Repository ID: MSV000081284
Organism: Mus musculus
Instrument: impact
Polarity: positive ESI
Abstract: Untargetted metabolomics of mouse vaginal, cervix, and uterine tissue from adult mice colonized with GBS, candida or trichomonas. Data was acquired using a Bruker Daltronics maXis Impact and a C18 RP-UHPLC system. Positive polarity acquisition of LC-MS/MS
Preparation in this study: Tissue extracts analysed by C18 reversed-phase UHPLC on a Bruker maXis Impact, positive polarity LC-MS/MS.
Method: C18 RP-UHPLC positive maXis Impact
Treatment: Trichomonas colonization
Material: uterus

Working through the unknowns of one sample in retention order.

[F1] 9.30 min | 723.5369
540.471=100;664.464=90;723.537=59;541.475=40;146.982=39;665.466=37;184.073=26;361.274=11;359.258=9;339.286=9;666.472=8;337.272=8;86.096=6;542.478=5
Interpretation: Precursor loses C3H9N to 664.464. Small ions: 86.096 C5H12N+. No formula scored well. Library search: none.

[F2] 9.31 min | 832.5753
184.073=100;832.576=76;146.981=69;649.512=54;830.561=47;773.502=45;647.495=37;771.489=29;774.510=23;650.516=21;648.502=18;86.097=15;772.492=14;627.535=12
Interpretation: Precursor loses C3H9N to 773.502. Small ions: 86.097 C5H12N+. No formula scored well. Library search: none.

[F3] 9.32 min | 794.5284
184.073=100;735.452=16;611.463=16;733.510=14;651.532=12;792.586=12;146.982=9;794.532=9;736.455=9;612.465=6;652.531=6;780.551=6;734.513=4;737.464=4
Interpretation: Best ion formula, uncertain: C42H78NNaO9P+. Another ion of the same compound would help confirm this.
Fragment ions: 794.532 = precursor; 736.455 = C38H68NNaO9P+ loss of C4H10; 611.463 = C39H64O3P+; 146.982 = C2H5NaO4P+

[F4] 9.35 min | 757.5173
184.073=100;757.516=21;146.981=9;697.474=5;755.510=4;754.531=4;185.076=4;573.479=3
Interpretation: A weak lead: PS O-34:5, C40H70NO9P, [M+NH4]+. This scan alone may not settle the call.

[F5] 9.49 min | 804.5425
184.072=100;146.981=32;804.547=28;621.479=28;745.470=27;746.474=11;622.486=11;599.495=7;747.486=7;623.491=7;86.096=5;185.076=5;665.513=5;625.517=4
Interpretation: Precursor loses C3H9N to 745.470. Small ions: 86.096 C5H12N+. No formula scored well. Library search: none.

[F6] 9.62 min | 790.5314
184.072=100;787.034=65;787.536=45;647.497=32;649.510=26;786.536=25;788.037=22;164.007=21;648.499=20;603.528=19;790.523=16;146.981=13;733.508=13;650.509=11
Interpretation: Best ion formula, uncertain: C45H75NO8P+. What was isolated is the M+2 isotope of that ion.

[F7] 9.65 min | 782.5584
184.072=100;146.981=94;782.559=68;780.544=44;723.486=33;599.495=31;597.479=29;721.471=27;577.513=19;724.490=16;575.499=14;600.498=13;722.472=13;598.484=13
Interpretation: Best ion formula, uncertain: C42H80NNaO8P+. What was isolated is the M+2 isotope of that ion.

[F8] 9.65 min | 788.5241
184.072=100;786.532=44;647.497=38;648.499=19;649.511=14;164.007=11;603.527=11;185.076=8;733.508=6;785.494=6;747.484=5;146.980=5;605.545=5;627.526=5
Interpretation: Best ion formula, uncertain: C45H75NO8P+.

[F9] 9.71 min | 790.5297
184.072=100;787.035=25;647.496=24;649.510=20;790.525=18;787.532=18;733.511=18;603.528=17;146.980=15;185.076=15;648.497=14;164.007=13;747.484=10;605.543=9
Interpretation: Best ion formula, uncertain: C45H75NO8P+. What was isolated is the M+2 isotope of that ion.

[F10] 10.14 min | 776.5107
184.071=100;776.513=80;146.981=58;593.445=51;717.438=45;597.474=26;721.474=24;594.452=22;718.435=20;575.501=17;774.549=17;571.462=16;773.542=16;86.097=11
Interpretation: Precursor loses C3H9N to 717.438. Small ions: 86.097 C5H12N+. No formula scored well. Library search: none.

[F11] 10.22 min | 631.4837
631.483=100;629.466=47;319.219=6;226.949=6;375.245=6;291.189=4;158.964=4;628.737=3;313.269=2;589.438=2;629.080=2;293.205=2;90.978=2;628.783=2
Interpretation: Ranked ion formulas (unconfirmed): C34H68N2O6P+ (50% of fragment height). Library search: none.

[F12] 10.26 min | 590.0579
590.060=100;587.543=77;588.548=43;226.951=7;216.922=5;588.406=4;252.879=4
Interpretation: Likely inorganic or metal-containing ion.

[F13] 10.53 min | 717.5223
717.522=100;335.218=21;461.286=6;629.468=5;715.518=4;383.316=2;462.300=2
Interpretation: Ranked ion formulas (unconfirmed): C38H74N2O8P+ (86% of fragment height). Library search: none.

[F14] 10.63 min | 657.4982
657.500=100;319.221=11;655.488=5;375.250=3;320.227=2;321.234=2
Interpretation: Best ion formula, uncertain: C39H68NaO6+. What was isolated is the M+2 isotope of that ion.

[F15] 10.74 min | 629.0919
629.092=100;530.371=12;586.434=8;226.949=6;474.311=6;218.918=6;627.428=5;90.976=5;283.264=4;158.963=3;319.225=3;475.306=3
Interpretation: Likely inorganic or metal-containing ion. This scan alone may not settle the call.

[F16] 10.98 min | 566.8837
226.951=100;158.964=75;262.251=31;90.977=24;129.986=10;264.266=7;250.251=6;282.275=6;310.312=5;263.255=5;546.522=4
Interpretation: Likely inorganic or metal-containing ion.

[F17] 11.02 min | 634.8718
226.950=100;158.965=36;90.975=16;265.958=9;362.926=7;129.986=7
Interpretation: Likely inorganic or metal-containing ion.

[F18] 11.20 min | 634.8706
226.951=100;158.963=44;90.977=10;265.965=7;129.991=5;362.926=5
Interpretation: Likely inorganic or metal-containing ion.

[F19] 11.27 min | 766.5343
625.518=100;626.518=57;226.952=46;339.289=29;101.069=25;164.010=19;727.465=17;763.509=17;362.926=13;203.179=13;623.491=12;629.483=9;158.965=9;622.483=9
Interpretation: The ion is C43H77NO8P+.

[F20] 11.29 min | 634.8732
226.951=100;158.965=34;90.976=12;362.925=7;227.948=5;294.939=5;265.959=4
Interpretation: Likely inorganic or metal-containing ion.

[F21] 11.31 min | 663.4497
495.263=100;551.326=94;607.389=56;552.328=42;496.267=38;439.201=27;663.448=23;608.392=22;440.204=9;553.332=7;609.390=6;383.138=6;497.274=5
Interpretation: Precursor loses C4H8 to 607.389. Ranked ion formulas (unconfirmed): C38H63O9+ (58% of fragment height). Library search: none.

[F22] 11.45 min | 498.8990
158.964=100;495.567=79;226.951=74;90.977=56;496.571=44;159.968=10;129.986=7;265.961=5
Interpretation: Likely inorganic or metal-containing ion.

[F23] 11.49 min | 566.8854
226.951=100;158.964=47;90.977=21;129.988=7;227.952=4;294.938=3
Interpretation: Likely inorganic or metal-containing ion.

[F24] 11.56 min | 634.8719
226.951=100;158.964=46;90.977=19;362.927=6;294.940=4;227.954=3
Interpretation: Likely inorganic or metal-containing ion.

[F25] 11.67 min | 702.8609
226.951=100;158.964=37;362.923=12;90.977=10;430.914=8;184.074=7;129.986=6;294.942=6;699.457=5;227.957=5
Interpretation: Likely salt cluster ion: C7H14O21P2Na9+. This scan alone may not settle the call.

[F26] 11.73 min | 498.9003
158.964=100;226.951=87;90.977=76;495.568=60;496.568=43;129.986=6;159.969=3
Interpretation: Likely inorganic or metal-containing ion.

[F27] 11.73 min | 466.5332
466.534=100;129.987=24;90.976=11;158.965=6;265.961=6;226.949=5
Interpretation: Likely inorganic or metal-containing ion.

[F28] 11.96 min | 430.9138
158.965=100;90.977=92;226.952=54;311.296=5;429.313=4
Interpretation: Likely salt cluster ion: C6H6O12Na7+.

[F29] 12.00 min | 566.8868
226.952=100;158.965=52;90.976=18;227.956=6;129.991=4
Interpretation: Likely inorganic or metal-containing ion.
